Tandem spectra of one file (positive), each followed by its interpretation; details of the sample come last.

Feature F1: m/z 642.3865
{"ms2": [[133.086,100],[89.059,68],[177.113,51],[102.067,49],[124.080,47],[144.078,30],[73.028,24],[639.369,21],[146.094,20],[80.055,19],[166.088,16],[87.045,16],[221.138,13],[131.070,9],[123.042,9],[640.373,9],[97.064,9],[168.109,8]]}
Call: Fragments with one fitting formula: 89.059 C4H9O2+, 87.045 C4H7O2+, 73.028 C3H5O2+. Elutes at 5.6 min.

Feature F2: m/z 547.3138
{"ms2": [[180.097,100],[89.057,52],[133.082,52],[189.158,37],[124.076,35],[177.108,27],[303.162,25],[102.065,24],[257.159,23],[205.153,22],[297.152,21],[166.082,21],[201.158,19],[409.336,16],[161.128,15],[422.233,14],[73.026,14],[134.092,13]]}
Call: Fragments with one fitting formula: 124.076 C7H10NO+. Elutes at 5.4 min.

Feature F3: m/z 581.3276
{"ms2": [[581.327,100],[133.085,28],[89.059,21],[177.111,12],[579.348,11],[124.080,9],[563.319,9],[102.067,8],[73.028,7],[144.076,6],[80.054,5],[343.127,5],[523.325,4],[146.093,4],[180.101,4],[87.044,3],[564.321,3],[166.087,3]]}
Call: Mass differences fit H2O to 563.319. Fragments with one fitting formula: 144.076 C5H10N3O2+, 89.059 C4H9O2+, 87.044 C4H7O2+, 73.028 C3H5O2+. Elutes at 5.5 min.

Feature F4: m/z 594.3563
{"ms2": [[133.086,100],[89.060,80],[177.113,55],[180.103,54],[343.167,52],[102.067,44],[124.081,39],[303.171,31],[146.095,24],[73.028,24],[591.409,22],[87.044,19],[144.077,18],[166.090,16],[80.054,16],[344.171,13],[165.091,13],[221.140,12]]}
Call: Fragments with one fitting formula: 133.086 C6H13O3+, 89.060 C4H9O2+, 87.044 C4H7O2+, 73.028 C3H5O2+. Elutes at 5.6 min.

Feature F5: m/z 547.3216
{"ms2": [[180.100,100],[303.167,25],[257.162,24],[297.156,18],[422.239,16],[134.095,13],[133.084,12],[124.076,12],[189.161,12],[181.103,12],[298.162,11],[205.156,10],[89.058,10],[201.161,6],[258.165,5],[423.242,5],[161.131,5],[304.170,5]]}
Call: Fragments with one fitting formula: 124.076 C7H10NO+, 89.058 C4H9O2+. Elutes at 5.3 min.

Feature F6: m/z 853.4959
{"ms2": [[205.071,100,"C8H13O6+"],[175.060,92,"C7H11O5+"],[133.086,70,"C6H13O3+"],[127.039,60,"C6H7O3+"],[187.061,52,"C8H11O5+"],[177.111,37,"C8H17O4+"],[157.049,33,"C7H9O4+"],[89.059,30,"C4H9O2+"],[144.077,29],[166.089,26],[109.028,24,"C6H5O2+"],[145.050,22,"C6H9O4+"],[146.095,22],[853.491,20,"precursor"],[124.081,19],[206.074,17],[188.103,16],[102.069,16]]}
Call: Likely formula C45H72O15 ([M+H]+, ion C45H73O15+). (p = 0.89). Elutes at 5.6 min.

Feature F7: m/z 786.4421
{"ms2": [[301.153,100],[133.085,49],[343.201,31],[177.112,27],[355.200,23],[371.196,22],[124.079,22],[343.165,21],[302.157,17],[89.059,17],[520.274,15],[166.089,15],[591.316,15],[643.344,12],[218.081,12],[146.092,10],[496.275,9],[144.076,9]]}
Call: Fragments with one fitting formula: 144.076 C5H10N3O2+, 89.059 C4H9O2+. Elutes at 5.5 min.

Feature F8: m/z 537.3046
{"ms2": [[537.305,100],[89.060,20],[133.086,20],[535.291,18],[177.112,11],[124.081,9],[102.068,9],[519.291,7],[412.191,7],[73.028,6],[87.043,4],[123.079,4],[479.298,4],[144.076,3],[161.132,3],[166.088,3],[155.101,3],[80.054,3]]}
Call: Mass differences fit H2O to 519.291. Fragments with one fitting formula: 161.132 C12H17+, 144.076 C5H10N3O2+, 133.086 C6H13O3+, 89.060 C4H9O2+, 87.043 C4H7O2+, 73.028 C3H5O2+. Elutes at 5.6 min.

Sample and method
Sample origin: Homo sapiens
MS platform: maXis
Run details: method: C18 RP-UHPLC, positive ESI, Bruker maXis Impact HD; extract: 90% ethanol, resuspended in 50% methanol; material: feces (swab extract)
Dataset: feeding study
